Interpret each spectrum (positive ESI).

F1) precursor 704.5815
mass_to_charge 263.237; ab 25; id C18H31O+
mass_to_charge 405.298; ab 57; id C25H41O4+
mass_to_charge 407.315; ab 555; id C25H43O4+
mass_to_charge 409.332; ab 78; id C25H45O4+
mass_to_charge 599.503; ab 400; id C39H67O4+
mass_to_charge 669.546; ab 19
mass_to_charge 687.556; ab 169; id C43H75O6+
mass_to_charge 704.581; ab 999; id precursor
-> Ion C43H78NO6+, likely [M+NH4]+ of C43H74O6; structure open. Class: Glycerolipids. RT = 8.2 min

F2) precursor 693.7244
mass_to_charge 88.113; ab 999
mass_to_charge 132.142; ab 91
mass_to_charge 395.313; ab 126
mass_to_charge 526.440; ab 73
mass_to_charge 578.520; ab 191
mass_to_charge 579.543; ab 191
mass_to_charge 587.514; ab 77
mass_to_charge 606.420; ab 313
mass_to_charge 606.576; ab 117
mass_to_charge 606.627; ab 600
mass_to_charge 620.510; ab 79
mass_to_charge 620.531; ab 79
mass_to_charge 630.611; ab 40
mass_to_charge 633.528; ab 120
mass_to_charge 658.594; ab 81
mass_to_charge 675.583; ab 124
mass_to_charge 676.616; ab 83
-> Likely inorganic or metal-containing ion. RT = 8.5 min

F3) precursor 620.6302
mass_to_charge 88.111; ab 21; id C5H14N+
mass_to_charge 266.283; ab 103; id C18H36N+
mass_to_charge 266.297; ab 27
mass_to_charge 277.217; ab 27
mass_to_charge 284.972; ab 19
mass_to_charge 354.376; ab 31
mass_to_charge 537.261; ab 13
mass_to_charge 555.269; ab 156
mass_to_charge 602.624; ab 300; id C41H80NO+
mass_to_charge 603.406; ab 20
mass_to_charge 620.633; ab 999; id precursor
-> Tentative composition C41H82NO2+. This scan alone may not settle the call. RT = 8.7 min.
Possible structures for C41H81NO2 [M+H]+ (probability): CCCCCCCCCCCCCC=CC(O)C(C)NC(=O)CCCCCCCCCCCCCCCCCCCCCC (in silico): 0.11; not listed: 0.89

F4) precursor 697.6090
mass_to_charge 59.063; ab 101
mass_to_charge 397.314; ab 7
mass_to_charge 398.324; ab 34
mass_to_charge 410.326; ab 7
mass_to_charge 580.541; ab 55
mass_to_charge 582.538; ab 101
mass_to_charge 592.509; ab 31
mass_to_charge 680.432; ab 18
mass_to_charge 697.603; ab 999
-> Likely inorganic or metal-containing ion. RT = 8.7 min

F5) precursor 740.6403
mass_to_charge 439.336; ab 27
mass_to_charge 453.365; ab 21
mass_to_charge 467.373; ab 692; id C28H51O5+
mass_to_charge 551.503; ab 310; id C35H67O4+
mass_to_charge 740.639; ab 999; id precursor
-> Tentative composition C44H86NO7+. RT = 8.3 min

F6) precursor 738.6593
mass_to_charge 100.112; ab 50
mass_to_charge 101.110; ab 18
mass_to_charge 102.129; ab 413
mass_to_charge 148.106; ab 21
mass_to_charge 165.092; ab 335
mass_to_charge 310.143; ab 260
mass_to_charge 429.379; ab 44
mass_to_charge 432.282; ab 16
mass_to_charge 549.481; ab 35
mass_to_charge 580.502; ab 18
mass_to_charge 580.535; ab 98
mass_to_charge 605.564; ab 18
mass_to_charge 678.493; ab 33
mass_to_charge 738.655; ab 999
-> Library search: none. No formula scored well. By mass alone: 102.129 C6H16N+, 100.112 C6H14N+. RT = 8.4 min

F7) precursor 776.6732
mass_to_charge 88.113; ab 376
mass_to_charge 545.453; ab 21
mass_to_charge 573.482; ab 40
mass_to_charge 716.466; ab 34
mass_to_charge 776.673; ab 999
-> Composition C48H90NO6+; not identified further. This scan alone may not settle the call. RT = 8.6 min

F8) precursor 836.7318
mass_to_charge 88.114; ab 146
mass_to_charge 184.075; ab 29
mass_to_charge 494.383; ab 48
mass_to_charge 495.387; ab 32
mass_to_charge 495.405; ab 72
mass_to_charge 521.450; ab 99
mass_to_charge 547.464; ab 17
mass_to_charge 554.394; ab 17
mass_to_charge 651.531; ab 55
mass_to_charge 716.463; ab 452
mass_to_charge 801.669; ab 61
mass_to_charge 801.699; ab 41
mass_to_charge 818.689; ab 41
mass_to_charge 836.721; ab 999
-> Tentative composition C51H98NO7+. This scan alone may not settle the call. RT = 8.5 min

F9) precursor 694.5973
mass_to_charge 395.316; ab 48; id C24H43O4+
mass_to_charge 397.332; ab 112; id C24H45O4+
mass_to_charge 407.315; ab 65; id C25H43O4+
mass_to_charge 409.331; ab 64; id C25H45O4+
mass_to_charge 421.331; ab 71; id C26H45O4+
mass_to_charge 561.492; ab 33
mass_to_charge 575.502; ab 71; id C37H67O4+
mass_to_charge 579.534; ab 999; id C37H71O4+
mass_to_charge 589.521; ab 115; id C38H69O4+
mass_to_charge 694.594; ab 548; id precursor
-> Ion C42H80NO6+, likely [M+NH4]+ of C42H76O6; structure open. Class: Glycerolipids. RT = 8.7 min

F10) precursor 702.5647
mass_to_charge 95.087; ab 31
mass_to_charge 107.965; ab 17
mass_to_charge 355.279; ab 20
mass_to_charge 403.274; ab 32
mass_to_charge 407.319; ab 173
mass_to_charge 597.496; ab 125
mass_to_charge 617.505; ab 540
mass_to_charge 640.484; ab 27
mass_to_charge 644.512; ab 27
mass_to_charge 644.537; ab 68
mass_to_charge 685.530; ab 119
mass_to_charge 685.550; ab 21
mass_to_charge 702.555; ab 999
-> Composition C43H76NO6+; not identified further. This scan alone may not settle the call. RT = 8.0 min

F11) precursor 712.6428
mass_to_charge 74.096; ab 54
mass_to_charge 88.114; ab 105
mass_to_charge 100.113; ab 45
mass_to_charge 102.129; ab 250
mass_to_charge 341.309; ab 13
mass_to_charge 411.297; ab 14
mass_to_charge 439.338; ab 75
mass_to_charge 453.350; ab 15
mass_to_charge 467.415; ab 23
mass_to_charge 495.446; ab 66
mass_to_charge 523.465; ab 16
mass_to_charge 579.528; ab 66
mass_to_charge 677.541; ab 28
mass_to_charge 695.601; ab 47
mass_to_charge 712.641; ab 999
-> Tentative composition C43H86NO6+. This scan alone may not settle the call. RT = 8.4 min

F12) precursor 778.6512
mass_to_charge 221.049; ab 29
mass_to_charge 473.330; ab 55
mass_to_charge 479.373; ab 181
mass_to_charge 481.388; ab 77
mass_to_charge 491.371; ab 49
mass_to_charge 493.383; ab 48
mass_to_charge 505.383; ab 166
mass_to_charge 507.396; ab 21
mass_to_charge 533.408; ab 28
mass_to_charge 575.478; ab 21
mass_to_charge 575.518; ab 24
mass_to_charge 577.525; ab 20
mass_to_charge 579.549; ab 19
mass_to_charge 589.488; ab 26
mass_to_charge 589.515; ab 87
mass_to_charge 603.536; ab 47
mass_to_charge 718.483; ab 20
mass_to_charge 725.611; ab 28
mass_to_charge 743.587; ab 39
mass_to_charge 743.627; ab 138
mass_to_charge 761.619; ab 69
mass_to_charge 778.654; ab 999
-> Tentative composition C47H88NO7+. This scan alone may not settle the call. RT = 8.2 min

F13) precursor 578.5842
mass_to_charge 121.102; ab 15
mass_to_charge 161.091; ab 18
mass_to_charge 191.109; ab 14
mass_to_charge 266.283; ab 397; id C18H36N+
mass_to_charge 312.323; ab 124
mass_to_charge 312.346; ab 18
mass_to_charge 518.449; ab 124
mass_to_charge 518.481; ab 71
mass_to_charge 550.620; ab 33
mass_to_charge 560.574; ab 290; id C38H74NO+
mass_to_charge 561.370; ab 33
mass_to_charge 561.395; ab 25
mass_to_charge 561.535; ab 25
mass_to_charge 578.585; ab 999; id precursor
-> Composition C38H76NO2+; not identified further. This scan alone may not settle the call. RT = 8.1 min.
Possible structures for C38H75NO2 [M+H]+ (probability): N-[(E,2S,3R)-3-hydroxyoctadec-4-en-2-yl]icosanamide, CCCCCCCCCCCCCC=CC(O)C(C)NC(=O)CCCCCCCCCCCCCCCCCCC: 0.30; N-[(E,2R)-1-hydroxyoctadec-4-en-2-yl]icosanamide, CCCCCCCCCCCCCC=CCC(CO)NC(=O)CCCCCCCCCCCCCCCCCCC: 0.05; not listed: 0.65

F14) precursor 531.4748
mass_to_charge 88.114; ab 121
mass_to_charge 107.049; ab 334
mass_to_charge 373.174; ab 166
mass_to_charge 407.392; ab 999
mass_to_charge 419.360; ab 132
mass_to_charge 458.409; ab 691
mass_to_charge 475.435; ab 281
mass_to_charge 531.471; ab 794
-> Composition C35H63O3+; not identified further. This scan alone may not settle the call. RT = 8.2 min

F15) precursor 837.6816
mass_to_charge 88.113; ab 11
mass_to_charge 654.618; ab 102
mass_to_charge 778.604; ab 157; id C44H86NNaO6P+
mass_to_charge 784.666; ab 6
mass_to_charge 837.677; ab 999; id precursor
-> Likely the lipid SM 42:1;O2 (C47H95N2O6P, [M+Na]+). RT = 8.4 min

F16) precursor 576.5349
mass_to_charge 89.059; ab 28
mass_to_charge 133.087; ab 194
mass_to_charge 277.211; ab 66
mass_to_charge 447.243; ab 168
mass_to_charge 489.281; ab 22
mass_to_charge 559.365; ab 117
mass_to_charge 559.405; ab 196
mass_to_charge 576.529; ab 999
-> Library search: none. No formula scored well. By mass alone: 133.087 C6H13O3+, 89.059 C4H9O2+. RT = 8.2 min

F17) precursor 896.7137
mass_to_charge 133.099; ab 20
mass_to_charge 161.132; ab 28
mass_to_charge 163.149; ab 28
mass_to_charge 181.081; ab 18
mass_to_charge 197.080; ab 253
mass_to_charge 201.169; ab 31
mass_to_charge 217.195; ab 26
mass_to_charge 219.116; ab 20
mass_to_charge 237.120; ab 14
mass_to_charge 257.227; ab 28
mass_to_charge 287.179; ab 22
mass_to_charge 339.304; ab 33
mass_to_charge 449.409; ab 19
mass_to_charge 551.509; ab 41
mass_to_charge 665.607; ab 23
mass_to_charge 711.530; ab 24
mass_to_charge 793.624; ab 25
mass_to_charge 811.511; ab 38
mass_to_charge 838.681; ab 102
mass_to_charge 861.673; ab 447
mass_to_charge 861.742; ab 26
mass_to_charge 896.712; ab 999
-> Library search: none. No formula scored well. By mass alone: 163.149 C12H19+, 161.132 C12H17+. RT = 8.5 min

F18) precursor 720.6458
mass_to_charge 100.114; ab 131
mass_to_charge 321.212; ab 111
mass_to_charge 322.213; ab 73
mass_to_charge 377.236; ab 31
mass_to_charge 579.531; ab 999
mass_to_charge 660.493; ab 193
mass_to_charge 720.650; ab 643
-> Tentative composition C45H86NO5+. This scan alone may not settle the call. RT = 8.0 min

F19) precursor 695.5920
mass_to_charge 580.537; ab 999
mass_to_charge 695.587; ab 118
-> Composition C41H79N2O6+; not identified further. Another ion of the same compound would help confirm this. RT = 8.4 min

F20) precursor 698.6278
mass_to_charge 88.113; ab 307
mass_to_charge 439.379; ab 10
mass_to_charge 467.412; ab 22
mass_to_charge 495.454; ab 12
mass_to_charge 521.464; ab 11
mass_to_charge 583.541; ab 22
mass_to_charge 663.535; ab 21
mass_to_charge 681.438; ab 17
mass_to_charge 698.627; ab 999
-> Composition C42H84NO6+; not identified further. RT = 8.3 min

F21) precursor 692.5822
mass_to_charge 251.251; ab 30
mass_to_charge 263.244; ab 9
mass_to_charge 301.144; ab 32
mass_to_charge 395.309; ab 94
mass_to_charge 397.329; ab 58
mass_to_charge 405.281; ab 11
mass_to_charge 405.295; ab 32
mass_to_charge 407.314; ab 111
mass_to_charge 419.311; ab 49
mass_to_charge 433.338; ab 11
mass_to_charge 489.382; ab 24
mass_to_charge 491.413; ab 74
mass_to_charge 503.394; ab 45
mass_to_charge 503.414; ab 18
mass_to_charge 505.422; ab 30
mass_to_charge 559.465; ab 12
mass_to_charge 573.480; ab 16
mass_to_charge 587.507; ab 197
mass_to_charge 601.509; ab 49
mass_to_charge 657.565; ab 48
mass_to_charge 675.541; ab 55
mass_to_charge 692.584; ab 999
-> Tentative composition C42H78NO6+. This scan alone may not settle the call. RT = 8.4 min

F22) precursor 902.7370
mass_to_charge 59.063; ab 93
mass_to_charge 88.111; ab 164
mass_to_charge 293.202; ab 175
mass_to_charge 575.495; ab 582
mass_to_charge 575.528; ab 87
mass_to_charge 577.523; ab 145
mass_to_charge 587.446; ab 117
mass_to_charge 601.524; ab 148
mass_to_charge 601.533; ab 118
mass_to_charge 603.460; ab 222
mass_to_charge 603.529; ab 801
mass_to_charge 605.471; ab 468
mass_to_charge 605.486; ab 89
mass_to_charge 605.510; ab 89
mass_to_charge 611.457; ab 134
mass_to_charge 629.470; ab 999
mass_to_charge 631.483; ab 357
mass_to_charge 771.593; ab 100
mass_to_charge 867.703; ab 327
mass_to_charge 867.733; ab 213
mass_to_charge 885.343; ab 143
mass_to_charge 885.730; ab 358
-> Composition C55H100NO8+; not identified further. This scan alone may not settle the call. RT = 8.8 min

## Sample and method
Organism: Homo sapiens
This injection: treatment: one hour after acute exercise; material: subcutaneous adipose tissue; method: QTOF positive mode
Project: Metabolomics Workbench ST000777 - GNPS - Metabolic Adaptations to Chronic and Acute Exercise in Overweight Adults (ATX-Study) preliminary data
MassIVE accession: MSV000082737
